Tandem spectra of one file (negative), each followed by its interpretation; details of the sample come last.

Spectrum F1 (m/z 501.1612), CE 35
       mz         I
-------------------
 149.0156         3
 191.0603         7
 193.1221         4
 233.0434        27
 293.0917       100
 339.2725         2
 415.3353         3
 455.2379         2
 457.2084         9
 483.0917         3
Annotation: Best ion formula, uncertain: C22H29O13-. This ion alone may not settle the call. Much of the strong signal is not assigned to this ion. Eluted at 45.5 min.

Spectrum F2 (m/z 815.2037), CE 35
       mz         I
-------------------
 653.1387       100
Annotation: Best ion formula, uncertain: C38H39O20-. Estimated probability 0.89. Eluted at 45.5 min.
Peak assignments: 653.1387: C28H29O18-

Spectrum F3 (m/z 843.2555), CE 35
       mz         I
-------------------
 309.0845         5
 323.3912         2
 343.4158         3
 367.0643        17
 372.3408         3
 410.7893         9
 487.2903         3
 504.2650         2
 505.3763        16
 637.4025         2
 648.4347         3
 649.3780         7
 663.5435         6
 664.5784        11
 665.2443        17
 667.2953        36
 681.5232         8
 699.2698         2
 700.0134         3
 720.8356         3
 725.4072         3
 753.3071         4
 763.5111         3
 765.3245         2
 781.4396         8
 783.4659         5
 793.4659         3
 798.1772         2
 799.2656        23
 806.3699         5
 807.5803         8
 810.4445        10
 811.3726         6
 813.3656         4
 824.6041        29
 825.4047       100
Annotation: Best ion formula, uncertain: C37H47O22-. Much of the strong signal is not assigned to this ion. Eluted at 45.5 min.

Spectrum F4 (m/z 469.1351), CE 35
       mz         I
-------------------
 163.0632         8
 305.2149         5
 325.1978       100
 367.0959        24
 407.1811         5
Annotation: Composition C21H25O12-; not identified further. This scan alone may not settle the call. Much of the strong signal is not assigned to this ion. Eluted at 45.6 min.

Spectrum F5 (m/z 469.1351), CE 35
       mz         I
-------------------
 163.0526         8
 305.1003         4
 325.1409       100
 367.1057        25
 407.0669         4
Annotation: Composition C21H25O12-; not identified further. This scan alone may not settle the call. Much of the strong signal is not assigned to this ion. Eluted at 45.6 min.

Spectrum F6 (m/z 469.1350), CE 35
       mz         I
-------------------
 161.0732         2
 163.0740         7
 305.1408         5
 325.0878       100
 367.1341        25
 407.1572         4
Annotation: Composition C21H25O12-; not identified further. This scan alone may not settle the call. Much of the strong signal is not assigned to this ion. Eluted at 45.6 min.

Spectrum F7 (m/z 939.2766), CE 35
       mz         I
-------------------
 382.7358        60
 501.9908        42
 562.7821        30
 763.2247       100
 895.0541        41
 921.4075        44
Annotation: C42H51O24-; most likely C42H52O24 as [M-H]-. No structure assigned. Much of the strong signal is not assigned to this ion. Eluted at 45.7 min.

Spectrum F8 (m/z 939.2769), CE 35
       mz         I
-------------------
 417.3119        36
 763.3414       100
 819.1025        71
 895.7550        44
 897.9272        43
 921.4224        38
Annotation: Best ion formula, uncertain: C42H51O24-. This scan alone may not settle the call. Much of the strong signal is not assigned to this ion. Eluted at 45.7 min.

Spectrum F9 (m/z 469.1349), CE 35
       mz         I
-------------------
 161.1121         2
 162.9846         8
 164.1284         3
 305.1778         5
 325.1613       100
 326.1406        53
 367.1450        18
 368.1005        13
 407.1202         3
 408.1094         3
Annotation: Composition C21H25O12-; not identified further. This scan alone may not settle the call. Much of the strong signal is not assigned to this ion. Eluted at 45.8 min.

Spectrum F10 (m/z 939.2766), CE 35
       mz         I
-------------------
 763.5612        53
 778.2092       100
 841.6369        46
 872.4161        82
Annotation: Best ion formula, uncertain: C42H51O24-. This scan alone may not settle the call. Much of the strong signal is not assigned to this ion. Eluted at 45.8 min.

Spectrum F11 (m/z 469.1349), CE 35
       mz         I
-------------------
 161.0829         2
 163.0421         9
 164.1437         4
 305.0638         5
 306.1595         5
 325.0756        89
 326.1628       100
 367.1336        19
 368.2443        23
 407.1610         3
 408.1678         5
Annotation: Composition C21H25O12-; not identified further. This scan alone may not settle the call. Much of the strong signal is not assigned to this ion. Eluted at 45.8 min.

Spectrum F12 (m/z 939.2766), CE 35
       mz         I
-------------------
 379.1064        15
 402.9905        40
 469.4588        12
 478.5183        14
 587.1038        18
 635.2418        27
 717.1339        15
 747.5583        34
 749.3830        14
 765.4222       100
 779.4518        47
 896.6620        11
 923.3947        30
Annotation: Best ion formula, uncertain: C42H51O24-. This scan alone may not settle the call. Much of the strong signal is not assigned to this ion. Eluted at 45.8 min.

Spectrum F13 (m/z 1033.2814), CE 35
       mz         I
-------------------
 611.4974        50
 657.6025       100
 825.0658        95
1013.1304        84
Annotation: Best ion formula, uncertain: C47H53O26-. This scan alone may not settle the call. Much of the strong signal is not assigned to this ion. Eluted at 45.8 min.

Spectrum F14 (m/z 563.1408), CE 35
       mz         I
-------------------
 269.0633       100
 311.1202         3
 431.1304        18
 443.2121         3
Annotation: Composition C26H27O14-; not identified further. This scan alone may not settle the call. Eluted at 45.9 min.

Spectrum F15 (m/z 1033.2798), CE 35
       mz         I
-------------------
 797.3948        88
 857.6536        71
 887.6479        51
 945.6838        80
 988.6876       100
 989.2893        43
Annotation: Best ion formula, uncertain: C47H53O26-. This scan alone may not settle the call. Much of the strong signal is not assigned to this ion. Eluted at 45.9 min.

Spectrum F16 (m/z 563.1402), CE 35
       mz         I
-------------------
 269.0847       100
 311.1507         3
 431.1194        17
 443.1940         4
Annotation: Best ion formula, uncertain: C26H27O14-. This scan alone may not settle the call. Much of the strong signal is not assigned to this ion. Eluted at 45.9 min.

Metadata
Listed for the study as a whole: Petroselinum crispum, blank sample
Acquired on: LTQ-FT (Thermo Fisher Scientific)
Sample: treatment: greenhouse grown, 15N labeled; organism: Petroselinum crispum; cultivar: Paramount; tissue: shoot
Project: LC-MS analysis of parsley
